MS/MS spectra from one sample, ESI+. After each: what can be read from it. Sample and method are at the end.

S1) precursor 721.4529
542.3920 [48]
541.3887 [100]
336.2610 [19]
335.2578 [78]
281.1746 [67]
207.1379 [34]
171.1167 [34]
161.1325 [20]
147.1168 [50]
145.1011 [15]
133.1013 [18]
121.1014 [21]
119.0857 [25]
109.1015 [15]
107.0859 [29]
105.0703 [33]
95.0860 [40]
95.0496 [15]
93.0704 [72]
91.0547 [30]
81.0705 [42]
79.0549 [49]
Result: Best ion formula, uncertain: C40H65O11+. This ion alone may not settle the call. Retention 5.7 min.
Fragment ions: 79.0549: C6H7+; 81.0705: C6H9+; 91.0547: C7H7+; 93.0704: C7H9+; 95.0496: C6H7O+; 95.0860: C7H11+; 105.0703: C8H9+; 107.0859: C8H11+; 109.1015: C8H13+; 119.0857: C9H11+; 133.1013: C10H13+; 145.1011: C11H13+; 147.1168: C11H15+; 161.1325: C12H17+; 171.1167: C13H15+; 207.1379: C13H19O2+; 281.1746: C16H25O4+; 335.2578: C21H35O3+; 541.3887: C34H53O5+

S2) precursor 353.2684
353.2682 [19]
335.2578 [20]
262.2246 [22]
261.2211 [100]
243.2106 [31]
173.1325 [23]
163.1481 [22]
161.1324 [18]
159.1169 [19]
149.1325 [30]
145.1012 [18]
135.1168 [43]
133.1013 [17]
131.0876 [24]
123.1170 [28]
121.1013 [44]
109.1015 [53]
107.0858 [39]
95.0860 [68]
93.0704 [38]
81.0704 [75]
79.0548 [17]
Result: Tentatively the lipid MG 18:3 (C21H36O4, [M+H]+). Retention 5.4 min.
Fragment ions: 79.0548: C6H7+; 81.0704: C6H9+; 93.0704: C7H9+; 95.0860: C7H11+; 107.0858: C8H11+; 109.1015: C8H13+; 123.1170: C9H15+; 133.1013: C10H13+; 135.1168: C10H15+; 145.1012: C11H13+; 149.1325: C11H17+; 159.1169: C12H15+; 161.1324: C12H17+; 163.1481: C12H19+; 173.1325: C13H17+; 243.2106: C18H27+; 261.2211: C18H29O+ (C3H8O3 lost); 335.2578: C21H35O3+ (H2O lost); 353.2682: C21H37O4+ (precursor)

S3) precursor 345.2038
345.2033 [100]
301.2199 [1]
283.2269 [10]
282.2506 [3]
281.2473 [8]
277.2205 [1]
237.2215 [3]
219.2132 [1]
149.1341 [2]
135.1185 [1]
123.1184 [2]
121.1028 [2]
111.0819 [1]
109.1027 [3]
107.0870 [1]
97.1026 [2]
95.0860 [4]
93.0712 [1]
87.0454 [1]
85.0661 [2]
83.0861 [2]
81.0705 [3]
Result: C19H30NaO4+; most likely C19H30O4 as [M+Na]+. No structure assigned. Retention 5.4 min.

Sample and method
Organism or sample type: Zea mays
Instrument: Q-Exactive
Method: Q-Exactive LC-MS/MS
Health: healthy
Project: 3D-Maize I
Tags: Maize, Metabolomics, LC-MS/MS
